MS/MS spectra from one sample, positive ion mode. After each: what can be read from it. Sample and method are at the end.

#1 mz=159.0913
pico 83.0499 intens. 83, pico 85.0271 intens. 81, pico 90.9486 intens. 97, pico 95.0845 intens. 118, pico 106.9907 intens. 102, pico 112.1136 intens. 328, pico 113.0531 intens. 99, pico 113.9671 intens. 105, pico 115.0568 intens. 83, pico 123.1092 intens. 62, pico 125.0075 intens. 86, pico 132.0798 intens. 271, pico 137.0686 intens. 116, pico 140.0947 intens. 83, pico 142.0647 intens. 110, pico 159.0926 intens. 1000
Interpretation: Precursor loses NH3 to 142.0647, HCN to 132.0798. Low-mass fragments fit 142.0647 C10H8N+, 132.0798 C9H10N+, 95.0845 C7H11+. No confident formula. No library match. Retention 89 s.

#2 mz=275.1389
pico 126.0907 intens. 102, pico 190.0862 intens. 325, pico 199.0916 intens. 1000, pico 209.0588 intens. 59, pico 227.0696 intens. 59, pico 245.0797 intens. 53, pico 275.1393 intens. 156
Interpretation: Best ion formula, uncertain: C15H19N2O3+. Possibly formed in the source. Some main peaks are unassigned, so the spectrum may be mixed. Retention 85 s.

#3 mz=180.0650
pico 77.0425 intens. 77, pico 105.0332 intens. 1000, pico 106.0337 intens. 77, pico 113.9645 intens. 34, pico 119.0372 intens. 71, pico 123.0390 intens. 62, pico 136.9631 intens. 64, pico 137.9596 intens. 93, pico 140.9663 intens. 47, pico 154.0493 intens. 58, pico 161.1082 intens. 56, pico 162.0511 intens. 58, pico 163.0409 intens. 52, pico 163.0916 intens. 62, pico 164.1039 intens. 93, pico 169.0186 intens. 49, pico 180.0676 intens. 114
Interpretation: Ion formula C9H10NO3+; adduct and structure open. This scan alone may not settle the call. Retention 100 s.
Peak formulas, by exact mass: 105.0332 C7H5O+ loss of C2H5NO2; 154.0493 C7H8NO3+ loss of C2H2

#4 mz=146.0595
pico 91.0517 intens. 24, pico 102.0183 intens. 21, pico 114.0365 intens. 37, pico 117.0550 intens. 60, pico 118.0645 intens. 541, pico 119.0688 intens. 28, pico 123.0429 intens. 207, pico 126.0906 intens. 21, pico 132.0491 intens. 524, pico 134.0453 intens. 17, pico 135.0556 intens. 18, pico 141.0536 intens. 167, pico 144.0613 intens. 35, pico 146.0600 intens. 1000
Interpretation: Best ion formula, uncertain: C9H8NO+. Retention 88 s.

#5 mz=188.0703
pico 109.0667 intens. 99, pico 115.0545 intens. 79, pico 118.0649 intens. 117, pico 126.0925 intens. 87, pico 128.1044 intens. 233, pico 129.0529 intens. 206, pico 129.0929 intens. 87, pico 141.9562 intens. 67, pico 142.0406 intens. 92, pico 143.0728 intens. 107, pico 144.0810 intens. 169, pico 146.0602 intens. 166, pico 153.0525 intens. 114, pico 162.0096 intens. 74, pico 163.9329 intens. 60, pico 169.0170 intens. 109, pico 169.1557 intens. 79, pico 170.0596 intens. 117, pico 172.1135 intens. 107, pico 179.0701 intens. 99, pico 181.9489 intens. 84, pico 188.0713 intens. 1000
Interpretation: Ion formula C11H10NO2+; adduct and structure open. Possibly formed in the source. Retention 93 s.

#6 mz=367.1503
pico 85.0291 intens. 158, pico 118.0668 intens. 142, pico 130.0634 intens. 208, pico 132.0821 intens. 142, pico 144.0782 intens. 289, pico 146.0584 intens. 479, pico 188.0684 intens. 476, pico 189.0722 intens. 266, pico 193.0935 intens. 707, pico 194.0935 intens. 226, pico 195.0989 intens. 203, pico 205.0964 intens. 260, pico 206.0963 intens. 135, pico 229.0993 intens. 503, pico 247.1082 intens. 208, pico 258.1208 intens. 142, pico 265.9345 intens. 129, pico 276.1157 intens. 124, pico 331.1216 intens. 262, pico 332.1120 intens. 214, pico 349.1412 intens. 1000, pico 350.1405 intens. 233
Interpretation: Best ion formula, uncertain: C17H23N2O7+. This scan alone may not settle the call. Retention 83 s.

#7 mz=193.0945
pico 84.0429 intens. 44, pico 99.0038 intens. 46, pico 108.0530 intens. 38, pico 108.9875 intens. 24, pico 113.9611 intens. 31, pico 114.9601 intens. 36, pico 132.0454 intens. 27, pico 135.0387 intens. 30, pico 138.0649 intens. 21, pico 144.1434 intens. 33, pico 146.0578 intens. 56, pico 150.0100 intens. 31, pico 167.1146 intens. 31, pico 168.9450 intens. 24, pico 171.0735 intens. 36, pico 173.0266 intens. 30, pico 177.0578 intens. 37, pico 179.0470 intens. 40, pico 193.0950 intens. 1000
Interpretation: Best ion formula, uncertain: C8H14N2NaO2+. This scan alone may not settle the call. Retention 99 s.

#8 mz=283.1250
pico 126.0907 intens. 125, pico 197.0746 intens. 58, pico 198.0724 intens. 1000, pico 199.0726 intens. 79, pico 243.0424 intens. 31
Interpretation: [M+Na]+ of C11H20N2O5; a weak lead is gamma-Glutamylleucine, CC(C)CC(NC(=O)CCC(N)C(=O)O)C(=O)O or something close to it. Another ion of the same compound would help confirm this. Retention 92 s.
Peak formulas, by exact mass: 126.0907 C7H12NO+; 198.0724 C7H13NNaO4+ loss of C4H7NO

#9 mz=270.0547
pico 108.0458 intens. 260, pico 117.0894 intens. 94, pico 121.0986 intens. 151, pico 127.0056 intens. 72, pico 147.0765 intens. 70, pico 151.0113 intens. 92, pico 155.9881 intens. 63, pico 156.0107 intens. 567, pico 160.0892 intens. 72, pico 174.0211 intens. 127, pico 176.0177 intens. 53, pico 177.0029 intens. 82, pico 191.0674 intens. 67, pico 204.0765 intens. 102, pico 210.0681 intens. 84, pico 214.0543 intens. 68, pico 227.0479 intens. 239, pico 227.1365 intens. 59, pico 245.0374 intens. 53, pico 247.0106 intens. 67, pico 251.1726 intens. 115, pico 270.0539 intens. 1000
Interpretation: Tentatively Sulfamethoxazole hydroxylamine, Cc1cc(NS(=O)(=O)c2ccc(NO)cc2)no1 (C10H11N3O4S, [M+H]+). This scan alone may not settle the call. Retention 99 s.
Candidates for C10H11N3O4S [M+H]+, with the chance of each: 0.54 Sulfamethoxazole hydroxylamine, Cc1cc(NS(=O)(=O)c2ccc(NO)cc2)no1; 0.10 4-amino-N-(5-methoxy-1,2-oxazol-3-yl)benzenesulfonamide, COc1cc(NS(=O)(=O)c2ccc(N)cc2)no1; 0.36 something else
Peak formulas, by exact mass: 127.0056 C2H7O4S+; 156.0107 C6H6NO2S+; 174.0211 C6H8NO3S+ loss of C4H4N2O; 191.0674 C9H9N3O2+•; 204.0765 C10H10N3O2+ loss of H2O2S; 227.0479 C9H11N2O3S+ loss of HNCO; 270.0539 precursor

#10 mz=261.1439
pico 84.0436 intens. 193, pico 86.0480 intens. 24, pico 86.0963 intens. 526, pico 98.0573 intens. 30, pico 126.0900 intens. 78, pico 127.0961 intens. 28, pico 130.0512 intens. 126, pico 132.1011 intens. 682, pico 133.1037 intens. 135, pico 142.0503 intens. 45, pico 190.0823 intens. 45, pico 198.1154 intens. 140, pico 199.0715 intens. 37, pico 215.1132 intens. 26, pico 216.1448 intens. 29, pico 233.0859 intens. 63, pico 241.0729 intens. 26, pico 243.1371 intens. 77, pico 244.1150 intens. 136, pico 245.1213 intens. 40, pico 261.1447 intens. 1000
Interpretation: [M+H]+ of C11H20N2O5; a weak lead is gamma-Glutamylleucine, CC(C)CC(NC(=O)CCC(N)C(=O)O)C(=O)O or something close to it. Likely class: Carboxylic acids and derivatives. This scan alone may not settle the call. Retention 90 s.
Candidates for C11H20N2O5 [M+H]+, with the chance of each: 0.34 gamma-Glutamylleucine, CC(C)CC(NC(=O)CCC(N)C(=O)O)C(=O)O; 0.19 gamma-Glu-Ile, CCC(C)C(NC(=O)CCC(N)C(=O)O)C(=O)O; 0.07 Glu-Leu, CC(C)CC(NC(=O)C(N)CCC(=O)O)C(=O)O; 0.04 2-[[(4S)-4-amino-4-carboxybutanoyl]amino]hexanoic acid, CCCCC(NC(=O)CCC(N)C(=O)O)C(=O)O; 0.36 something else
Peak formulas, by exact mass: 84.0436 C4H6NO+; 86.0963 C5H12N+; 126.0900 C7H12NO+; 130.0512 C8H6N2+•; 132.1011 C6H14NO2+; 261.1447 precursor

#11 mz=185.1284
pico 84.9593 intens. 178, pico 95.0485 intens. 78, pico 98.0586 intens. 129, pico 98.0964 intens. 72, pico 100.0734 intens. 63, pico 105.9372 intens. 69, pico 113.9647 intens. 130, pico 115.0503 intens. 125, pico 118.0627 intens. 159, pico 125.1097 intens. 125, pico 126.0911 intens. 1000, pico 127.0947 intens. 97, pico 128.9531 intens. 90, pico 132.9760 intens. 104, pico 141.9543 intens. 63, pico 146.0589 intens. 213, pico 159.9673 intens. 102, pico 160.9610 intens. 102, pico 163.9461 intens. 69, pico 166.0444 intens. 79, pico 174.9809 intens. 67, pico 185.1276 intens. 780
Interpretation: C9H17N2O2+; most likely C9H16N2O2 as [M+H]+. No structure assigned. Retention 80 s.

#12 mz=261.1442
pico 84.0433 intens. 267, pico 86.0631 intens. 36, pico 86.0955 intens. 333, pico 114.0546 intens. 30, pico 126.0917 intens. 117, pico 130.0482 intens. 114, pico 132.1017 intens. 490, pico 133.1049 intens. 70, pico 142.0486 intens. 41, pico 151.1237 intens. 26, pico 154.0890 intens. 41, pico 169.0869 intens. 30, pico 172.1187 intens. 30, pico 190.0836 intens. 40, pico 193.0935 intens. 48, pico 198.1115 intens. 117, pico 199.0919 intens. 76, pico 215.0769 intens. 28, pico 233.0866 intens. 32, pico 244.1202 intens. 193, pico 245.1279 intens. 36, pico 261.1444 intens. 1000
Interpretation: [M+H]+ of C11H20N2O5; a weak lead is gamma-Glutamylleucine, CC(C)CC(NC(=O)CCC(N)C(=O)O)C(=O)O or something close to it. Retention 92 s.
Candidates for C11H20N2O5 [M+H]+, with the chance of each: 0.42 gamma-Glutamylleucine, CC(C)CC(NC(=O)CCC(N)C(=O)O)C(=O)O; 0.22 gamma-Glu-Ile, CCC(C)C(NC(=O)CCC(N)C(=O)O)C(=O)O; 0.06 2-[[(4S)-4-amino-4-carboxybutanoyl]amino]hexanoic acid, CCCCC(NC(=O)CCC(N)C(=O)O)C(=O)O; 0.30 something else
Peak formulas, by exact mass: 84.0433 C4H6NO+; 86.0955 C5H12N+; 114.0546 C5H8NO2+; 126.0917 C7H12NO+; 132.1017 C6H14NO2+; 142.0486 C6H8NO3+; 198.1115 C10H16NO3+ loss of CH5NO2; 261.1444 precursor

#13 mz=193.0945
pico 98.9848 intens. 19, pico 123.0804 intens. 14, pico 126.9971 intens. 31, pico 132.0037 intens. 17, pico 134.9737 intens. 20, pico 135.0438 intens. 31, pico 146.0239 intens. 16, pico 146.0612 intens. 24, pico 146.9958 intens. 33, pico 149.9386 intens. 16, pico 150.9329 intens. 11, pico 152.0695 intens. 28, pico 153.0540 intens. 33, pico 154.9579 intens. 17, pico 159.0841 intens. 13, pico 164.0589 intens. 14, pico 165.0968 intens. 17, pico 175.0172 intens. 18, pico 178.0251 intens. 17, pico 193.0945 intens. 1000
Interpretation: Best ion formula, uncertain: C8H14N2NaO2+. This scan alone may not settle the call. Retention 98 s.

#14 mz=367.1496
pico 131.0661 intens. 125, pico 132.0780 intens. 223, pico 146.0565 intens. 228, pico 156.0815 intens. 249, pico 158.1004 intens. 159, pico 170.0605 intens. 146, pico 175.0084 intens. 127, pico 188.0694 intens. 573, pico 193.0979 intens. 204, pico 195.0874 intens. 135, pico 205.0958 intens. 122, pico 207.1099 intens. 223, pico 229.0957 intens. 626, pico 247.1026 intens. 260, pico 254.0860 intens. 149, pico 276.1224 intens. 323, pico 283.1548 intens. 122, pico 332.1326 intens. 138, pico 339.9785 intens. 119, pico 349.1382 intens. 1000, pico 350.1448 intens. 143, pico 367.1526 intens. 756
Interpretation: Precursor loses H2O to 349.1382, C6H10O5 to 205.0958. No confident formula. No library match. Retention 80 s.

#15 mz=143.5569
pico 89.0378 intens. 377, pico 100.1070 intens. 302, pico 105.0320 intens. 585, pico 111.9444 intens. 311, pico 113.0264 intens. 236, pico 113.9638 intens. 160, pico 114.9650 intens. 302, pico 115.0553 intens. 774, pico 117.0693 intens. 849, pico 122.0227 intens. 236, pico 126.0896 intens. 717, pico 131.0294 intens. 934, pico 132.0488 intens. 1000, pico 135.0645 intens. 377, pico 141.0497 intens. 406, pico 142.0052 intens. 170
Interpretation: No confident formula. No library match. Retention 89 s.

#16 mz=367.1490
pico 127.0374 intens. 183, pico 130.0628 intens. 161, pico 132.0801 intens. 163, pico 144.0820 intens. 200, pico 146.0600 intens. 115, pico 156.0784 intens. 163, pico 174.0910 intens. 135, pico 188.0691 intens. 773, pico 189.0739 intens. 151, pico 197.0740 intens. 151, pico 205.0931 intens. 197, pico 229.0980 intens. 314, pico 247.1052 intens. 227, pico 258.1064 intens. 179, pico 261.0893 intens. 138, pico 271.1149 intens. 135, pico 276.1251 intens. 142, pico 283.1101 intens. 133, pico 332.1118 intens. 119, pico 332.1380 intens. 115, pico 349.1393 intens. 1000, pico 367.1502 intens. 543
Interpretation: Best ion formula, uncertain: C17H23N2O7+. Retention 81 s.
Peak formulas, by exact mass: 132.0801 C9H10N+; 146.0600 C9H8NO+; 174.0910 C11H12NO+; 188.0691 C11H10NO2+; 332.1118 C17H18NO6+ loss of H2O + NH3; 349.1393 C17H21N2O6+ loss of H2O; 367.1502 precursor

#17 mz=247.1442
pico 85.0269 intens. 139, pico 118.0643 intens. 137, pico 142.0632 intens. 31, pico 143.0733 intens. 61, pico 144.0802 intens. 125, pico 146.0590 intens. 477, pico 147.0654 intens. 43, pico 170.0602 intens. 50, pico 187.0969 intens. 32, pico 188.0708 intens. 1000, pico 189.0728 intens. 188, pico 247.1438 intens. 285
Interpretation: Ion formula C14H19N2O2+; adduct and structure open. This scan alone may not settle the call. Retention 98 s.

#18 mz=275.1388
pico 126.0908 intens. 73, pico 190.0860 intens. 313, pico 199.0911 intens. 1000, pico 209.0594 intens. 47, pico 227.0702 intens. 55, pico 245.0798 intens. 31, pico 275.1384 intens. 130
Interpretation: Best ion formula, uncertain: C15H19N2O3+. Possibly formed in the source. Some main peaks are unassigned, so the spectrum may be mixed. Retention 88 s.

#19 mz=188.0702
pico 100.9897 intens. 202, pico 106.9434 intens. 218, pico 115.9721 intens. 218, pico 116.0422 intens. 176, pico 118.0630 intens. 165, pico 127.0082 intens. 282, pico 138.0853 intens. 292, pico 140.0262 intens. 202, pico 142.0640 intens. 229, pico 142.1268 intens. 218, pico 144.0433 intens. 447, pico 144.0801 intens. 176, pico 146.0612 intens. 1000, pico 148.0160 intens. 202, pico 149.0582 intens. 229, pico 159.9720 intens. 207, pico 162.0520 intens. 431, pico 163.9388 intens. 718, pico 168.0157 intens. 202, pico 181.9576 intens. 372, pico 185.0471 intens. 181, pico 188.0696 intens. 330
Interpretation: Best ion formula, uncertain: C11H10NO2+. Possibly formed in the source. Some main peaks are unassigned, so the spectrum may be mixed. Retention 97 s.

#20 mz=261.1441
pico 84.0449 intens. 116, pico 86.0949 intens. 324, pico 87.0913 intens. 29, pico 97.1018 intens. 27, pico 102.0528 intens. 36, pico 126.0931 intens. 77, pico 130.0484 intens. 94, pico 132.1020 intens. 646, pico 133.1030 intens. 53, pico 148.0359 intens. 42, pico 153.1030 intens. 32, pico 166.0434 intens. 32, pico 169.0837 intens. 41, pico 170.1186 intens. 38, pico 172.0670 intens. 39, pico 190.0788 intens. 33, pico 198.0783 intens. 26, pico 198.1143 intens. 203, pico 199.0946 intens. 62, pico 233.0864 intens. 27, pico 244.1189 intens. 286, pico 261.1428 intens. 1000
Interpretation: Ion formula C11H21N2O5+; adduct and structure open. This scan alone may not settle the call. Retention 91 s.

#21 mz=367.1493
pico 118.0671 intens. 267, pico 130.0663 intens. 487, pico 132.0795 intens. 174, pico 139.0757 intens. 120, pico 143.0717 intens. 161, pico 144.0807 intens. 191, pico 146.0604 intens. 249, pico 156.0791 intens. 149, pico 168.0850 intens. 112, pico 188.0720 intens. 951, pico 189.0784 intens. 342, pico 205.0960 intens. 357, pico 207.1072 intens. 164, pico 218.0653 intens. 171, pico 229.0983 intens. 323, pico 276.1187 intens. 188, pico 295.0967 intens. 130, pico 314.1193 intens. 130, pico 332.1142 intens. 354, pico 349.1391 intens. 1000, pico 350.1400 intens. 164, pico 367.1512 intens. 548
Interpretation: Precursor loses C6H10O5 to 205.0960. Low-mass fragments fit 144.0807 C10H10N+. No confident formula. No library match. Retention 82 s.

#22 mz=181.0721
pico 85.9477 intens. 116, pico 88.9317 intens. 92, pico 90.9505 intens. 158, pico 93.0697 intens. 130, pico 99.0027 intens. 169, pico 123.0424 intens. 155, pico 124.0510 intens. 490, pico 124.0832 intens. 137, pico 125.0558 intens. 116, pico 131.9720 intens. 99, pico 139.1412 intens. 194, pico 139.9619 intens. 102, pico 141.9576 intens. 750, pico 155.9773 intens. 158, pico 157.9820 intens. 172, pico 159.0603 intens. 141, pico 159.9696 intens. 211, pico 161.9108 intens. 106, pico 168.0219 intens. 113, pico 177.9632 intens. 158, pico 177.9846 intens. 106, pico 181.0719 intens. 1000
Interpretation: Ion formula C7H9N4O2+; adduct and structure open. This scan alone may not settle the call. Some main peaks are unassigned, so the spectrum may be mixed. Retention 93 s.

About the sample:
Organism: Homo sapiens
MS platform: maXis 4G
Preparation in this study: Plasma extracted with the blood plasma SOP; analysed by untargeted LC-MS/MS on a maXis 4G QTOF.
Material: blood plasma
Clinical group: liver cirrhosis
Dataset: Nobel twin study blood plasma
Accession: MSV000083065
